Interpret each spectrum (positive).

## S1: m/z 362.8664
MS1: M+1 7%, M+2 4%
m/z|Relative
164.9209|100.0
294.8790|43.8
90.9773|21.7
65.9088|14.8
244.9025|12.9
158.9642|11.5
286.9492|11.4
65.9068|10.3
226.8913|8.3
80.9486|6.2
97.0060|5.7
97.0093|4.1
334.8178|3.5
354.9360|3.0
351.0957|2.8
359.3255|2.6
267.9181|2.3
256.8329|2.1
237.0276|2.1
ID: Likely inorganic or metal-containing ion. Confidence 0.80. Observed at 34.7 min. Energy setting: 27.5.

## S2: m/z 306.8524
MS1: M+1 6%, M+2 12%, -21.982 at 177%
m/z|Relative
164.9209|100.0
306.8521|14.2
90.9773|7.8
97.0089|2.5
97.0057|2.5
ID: Likely inorganic or metal-containing ion. Confidence 0.80. Observed at 34.4 min. Energy setting: 27.5.

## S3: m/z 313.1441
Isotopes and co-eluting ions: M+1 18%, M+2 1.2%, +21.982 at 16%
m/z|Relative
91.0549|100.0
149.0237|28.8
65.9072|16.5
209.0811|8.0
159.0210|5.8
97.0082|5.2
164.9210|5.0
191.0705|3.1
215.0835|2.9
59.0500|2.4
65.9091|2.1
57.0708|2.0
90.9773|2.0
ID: [M+H]+ of C19H20O4; probably Benzyl butyl phthalate, CCCCOC(=O)c1ccccc1C(=O)OCc1ccccc1 or a near isomer. Likely class: Benzene and substituted derivatives. Confidence 0.81. Observed at 34.5 min. Energy setting: 27.5.
Fragment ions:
  209.0811 C11H13O4+
  149.0237 C8H5O3+
  91.0549 C7H7+
Structure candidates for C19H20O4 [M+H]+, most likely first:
  Benzyl butyl phthalate, CCCCOC(=O)c1ccccc1C(=O)OCc1ccccc1: 81%
  not listed: 19%

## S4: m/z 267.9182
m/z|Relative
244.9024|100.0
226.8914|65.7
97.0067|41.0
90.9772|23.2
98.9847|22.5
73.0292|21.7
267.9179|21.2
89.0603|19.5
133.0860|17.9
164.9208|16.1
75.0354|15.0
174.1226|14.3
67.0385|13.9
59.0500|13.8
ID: Likely inorganic or metal-containing ion. Confidence 0.80. The spectrum may be mixed. Observed at 34.5 min. Energy setting: 27.5.

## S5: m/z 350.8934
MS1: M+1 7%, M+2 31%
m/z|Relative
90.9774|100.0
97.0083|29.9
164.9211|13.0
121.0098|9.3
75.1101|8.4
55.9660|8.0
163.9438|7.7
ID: Likely inorganic or metal-containing ion. Confidence 0.80. Observed at 34.6 min. Energy setting: 27.5.

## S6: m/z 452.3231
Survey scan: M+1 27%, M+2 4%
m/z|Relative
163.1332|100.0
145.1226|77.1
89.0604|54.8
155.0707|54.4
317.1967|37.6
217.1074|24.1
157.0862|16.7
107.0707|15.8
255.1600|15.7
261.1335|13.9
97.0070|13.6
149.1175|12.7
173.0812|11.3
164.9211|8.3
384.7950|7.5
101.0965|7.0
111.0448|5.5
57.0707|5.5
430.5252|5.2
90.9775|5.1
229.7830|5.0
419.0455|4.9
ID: Tentatively Bis[2-(2-butoxyethoxy)ethyl] hexandioate, CCCCOCCOCCOC(=O)CCCCC(=O)OCCOCCOCCCC (C22H42O8, [M+NH4]+). Confidence 0.69. Observed at 34.6 min. Energy setting: 27.5.
Fragment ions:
  217.1074 C10H17O5+
  173.0812 C8H13O4+
  163.1332 C8H19O3+
  157.0862 C8H13O3+
  155.0707 C8H11O3+
  149.1175 C7H17O3+
  145.1226 C8H17O2+
  111.0448 C6H7O2+
  107.0707 C4H11O3+
  101.0965 C6H13O+
  89.0604 C4H9O2+
  57.0707 C4H9+
Structure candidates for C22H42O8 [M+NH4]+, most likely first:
  Bis[2-(2-butoxyethoxy)ethyl] hexandioate, CCCCOCCOCCOC(=O)CCCCC(=O)OCCOCCOCCCC: 69%
  not listed: 31%

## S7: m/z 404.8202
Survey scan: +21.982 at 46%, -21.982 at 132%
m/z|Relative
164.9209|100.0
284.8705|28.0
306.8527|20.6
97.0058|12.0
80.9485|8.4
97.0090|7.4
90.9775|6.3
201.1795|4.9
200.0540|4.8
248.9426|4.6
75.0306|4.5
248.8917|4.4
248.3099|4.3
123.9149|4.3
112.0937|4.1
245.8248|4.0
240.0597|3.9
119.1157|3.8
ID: Likely inorganic or metal-containing ion. Confidence 0.80. Observed at 34.6 min. Energy setting: 27.5.

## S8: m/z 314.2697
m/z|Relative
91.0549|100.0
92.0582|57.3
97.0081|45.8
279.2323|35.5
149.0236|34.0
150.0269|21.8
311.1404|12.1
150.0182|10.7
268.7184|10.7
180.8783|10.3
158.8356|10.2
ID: A weak lead: FA 18:2;O, C18H32O3, [M+NH4]+. The spectrum may be mixed. Observed at 34.6 min. Energy setting: 27.5.

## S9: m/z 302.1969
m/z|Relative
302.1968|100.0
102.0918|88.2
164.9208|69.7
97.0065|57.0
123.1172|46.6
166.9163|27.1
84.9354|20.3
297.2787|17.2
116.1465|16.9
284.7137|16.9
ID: Small ions: 123.1172 C9H15+, 102.0918 C5H12NO+. No formula scored well. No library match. The spectrum may be mixed. Observed at 34.6 min. Energy setting: 27.5.

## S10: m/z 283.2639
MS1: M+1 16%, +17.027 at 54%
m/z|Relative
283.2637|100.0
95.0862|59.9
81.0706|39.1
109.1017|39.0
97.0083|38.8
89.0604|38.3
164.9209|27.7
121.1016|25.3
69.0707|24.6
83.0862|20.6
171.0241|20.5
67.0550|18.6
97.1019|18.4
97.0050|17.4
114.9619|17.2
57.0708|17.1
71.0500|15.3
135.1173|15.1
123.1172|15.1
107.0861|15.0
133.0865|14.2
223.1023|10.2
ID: C18H35O2+; most likely C18H34O2 as [M+H]+. No structure assigned. Confidence 0.76. Observed at 34.6 min. Energy setting: 27.5.
Fragment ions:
  283.2637 precursor
  135.1173 C10H15+
  123.1172 C9H15+
  121.1016 C9H13+
  109.1017 C8H13+
  107.0861 C8H11+
  97.1019 C7H13+
  95.0862 C7H11+
  83.0862 C6H11+
  81.0706 C6H9+
  71.0500 C4H7O+
  69.0707 C5H9+
  67.0550 C5H7+
  57.0708 C4H9+

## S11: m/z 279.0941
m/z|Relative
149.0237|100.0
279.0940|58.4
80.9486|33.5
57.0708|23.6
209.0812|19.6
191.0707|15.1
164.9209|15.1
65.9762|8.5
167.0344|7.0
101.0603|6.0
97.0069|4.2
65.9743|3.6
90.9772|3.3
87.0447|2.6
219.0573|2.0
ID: Ion formula probably C18H16OP+. Some main peaks are unassigned, so the spectrum may be mixed. The spectrum may be mixed. Observed at 34.6 min. Energy setting: 27.5.

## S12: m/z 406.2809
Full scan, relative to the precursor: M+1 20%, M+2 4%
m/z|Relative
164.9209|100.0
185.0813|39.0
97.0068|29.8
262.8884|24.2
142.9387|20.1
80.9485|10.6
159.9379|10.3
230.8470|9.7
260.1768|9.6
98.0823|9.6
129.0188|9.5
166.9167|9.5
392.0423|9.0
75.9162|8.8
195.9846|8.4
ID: Ion formula probably C20H40NO7+. This spectrum alone may not be enough to confirm it. Some main peaks are unassigned, so the spectrum may be mixed. Observed at 34.7 min. Energy setting: 27.5.

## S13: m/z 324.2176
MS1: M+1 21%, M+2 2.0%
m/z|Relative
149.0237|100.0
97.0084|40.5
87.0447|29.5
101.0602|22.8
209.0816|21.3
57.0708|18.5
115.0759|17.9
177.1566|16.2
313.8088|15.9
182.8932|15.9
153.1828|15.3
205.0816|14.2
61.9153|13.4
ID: [M+NH4]+ of C18H26O4; probably Dipentyl phthalate, CCCCCOC(=O)c1ccccc1C(=O)OCCCCC or a near isomer. Likely class: Benzene and substituted derivatives. Confidence 0.79. Observed at 34.5 min. Energy setting: 27.5.
Fragment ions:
  209.0816 C11H13O4+
  149.0237 C8H5O3+
  115.0759 C6H11O2+
  101.0602 C5H9O2+
  87.0447 C4H7O2+
  57.0708 C4H9+
Structure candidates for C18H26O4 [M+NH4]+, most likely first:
  Dipentyl phthalate, CCCCCOC(=O)c1ccccc1C(=O)OCCCCC: 31%
  Diisopentyl phthalate, CC(C)CCOC(=O)c1ccccc1C(=O)OCCC(C)C: 4%
  CC(C)CCCOC(=O)c1ccccc1C(=O)OCC(C)C: 4%
  not listed: 61%

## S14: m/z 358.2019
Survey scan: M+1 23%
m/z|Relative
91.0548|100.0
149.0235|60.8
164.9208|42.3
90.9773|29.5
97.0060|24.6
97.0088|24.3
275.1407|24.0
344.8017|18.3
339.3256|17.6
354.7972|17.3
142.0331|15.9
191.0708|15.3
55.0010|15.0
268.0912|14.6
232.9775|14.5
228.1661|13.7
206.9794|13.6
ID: Ion formula probably C21H28NO4+. Some main peaks are unassigned, so the spectrum may be mixed. Observed at 34.4 min. Energy setting: 27.5.

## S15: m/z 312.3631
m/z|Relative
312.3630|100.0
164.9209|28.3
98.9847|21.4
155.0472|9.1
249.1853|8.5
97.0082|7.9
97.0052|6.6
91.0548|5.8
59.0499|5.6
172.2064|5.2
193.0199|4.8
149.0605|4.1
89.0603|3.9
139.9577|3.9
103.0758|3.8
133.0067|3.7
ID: Small ions: 172.2064 C11H26N+, 103.0758 C5H11O2+, 91.0548 C7H7+, 89.0603 C4H9O2+, 59.0499 C3H7O+. Often a marker: 91.0548 (benzyl or tropylium); isomers are possible. No formula scored well. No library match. The spectrum may be mixed. Observed at 34.6 min. Energy setting: 27.5.

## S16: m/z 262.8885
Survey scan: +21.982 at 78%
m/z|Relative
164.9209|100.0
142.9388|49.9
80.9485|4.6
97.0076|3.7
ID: Likely inorganic or metal-containing ion. Confidence 0.80. Observed at 34.7 min. Energy setting: 27.5.

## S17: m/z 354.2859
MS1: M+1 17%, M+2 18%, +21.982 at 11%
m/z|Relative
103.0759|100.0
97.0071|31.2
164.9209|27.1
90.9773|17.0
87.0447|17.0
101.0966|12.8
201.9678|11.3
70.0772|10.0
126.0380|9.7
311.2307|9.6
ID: Tentatively CCCCOCCOCCOCOCCOCCOCCCC (C17H36O6, [M+NH4]+). A better scan would help confirm this. Confidence 0.56. Observed at 34.6 min. Energy setting: 27.5.
Fragment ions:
  103.0759 C5H11O2+
  101.0966 C6H13O+
  87.0447 C4H7O2+
Structure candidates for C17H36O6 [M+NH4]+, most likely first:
  CCCCOCCOCCOCOCCOCCOCCCC: 56%
  not listed: 44%

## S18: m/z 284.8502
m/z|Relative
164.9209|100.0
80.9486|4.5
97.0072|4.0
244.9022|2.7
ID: Likely inorganic or metal-containing ion. Confidence 0.80. The spectrum may be mixed. Observed at 34.5 min. Energy setting: 27.5.

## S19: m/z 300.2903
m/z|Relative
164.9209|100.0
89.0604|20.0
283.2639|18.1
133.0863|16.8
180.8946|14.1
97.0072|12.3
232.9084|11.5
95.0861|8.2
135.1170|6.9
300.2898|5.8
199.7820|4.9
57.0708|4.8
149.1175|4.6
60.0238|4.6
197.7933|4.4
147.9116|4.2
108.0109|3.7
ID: Ion formula probably C18H38NO2+. Some main peaks are unassigned, so the spectrum may be mixed. The spectrum may be mixed. Observed at 34.5 min. Energy setting: 27.5.

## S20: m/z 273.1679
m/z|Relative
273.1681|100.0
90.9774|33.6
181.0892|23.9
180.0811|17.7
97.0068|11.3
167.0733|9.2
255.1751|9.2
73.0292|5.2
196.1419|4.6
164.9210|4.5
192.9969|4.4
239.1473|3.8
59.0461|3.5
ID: Ion formula C12H26NaO5+; adduct and structure open. Another ion of the same compound would help confirm this. The spectrum may be mixed. Observed at 34.5 min. Energy setting: 27.5.

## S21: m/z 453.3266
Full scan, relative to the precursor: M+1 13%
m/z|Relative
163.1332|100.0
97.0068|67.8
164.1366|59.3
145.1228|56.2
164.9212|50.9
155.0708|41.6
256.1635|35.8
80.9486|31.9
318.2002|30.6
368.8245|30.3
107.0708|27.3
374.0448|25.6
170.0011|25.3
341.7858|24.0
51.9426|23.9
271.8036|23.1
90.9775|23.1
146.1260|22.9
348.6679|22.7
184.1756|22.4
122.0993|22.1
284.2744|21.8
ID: Ion formula C22H46NO8+; adduct and structure open. What was isolated is the M+1 isotope of that ion. Observed at 34.4 min. Energy setting: 27.5.

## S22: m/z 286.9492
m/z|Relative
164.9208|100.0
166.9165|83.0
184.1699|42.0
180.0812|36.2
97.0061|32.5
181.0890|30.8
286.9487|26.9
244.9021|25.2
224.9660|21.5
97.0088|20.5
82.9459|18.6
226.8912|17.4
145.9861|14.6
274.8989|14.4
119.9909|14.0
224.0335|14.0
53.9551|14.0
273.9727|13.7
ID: Likely inorganic or metal-containing ion. A better scan would help confirm this. Confidence 0.78. The spectrum may be mixed. Observed at 34.5 min. Energy setting: 27.5.

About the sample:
Organism or sample type: Homo sapiens
Instrument: Thermo Q Exactive Orbitrap
Preparation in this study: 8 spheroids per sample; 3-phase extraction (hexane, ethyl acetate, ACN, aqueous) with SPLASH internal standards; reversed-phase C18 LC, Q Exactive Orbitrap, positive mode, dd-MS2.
Time: day 6
Method: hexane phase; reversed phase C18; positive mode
Extract: hexane phase
Material: Adipocyte spheroids
Treatment: adipogenic differentiation cocktail
Strain: TERT-hWA
Project: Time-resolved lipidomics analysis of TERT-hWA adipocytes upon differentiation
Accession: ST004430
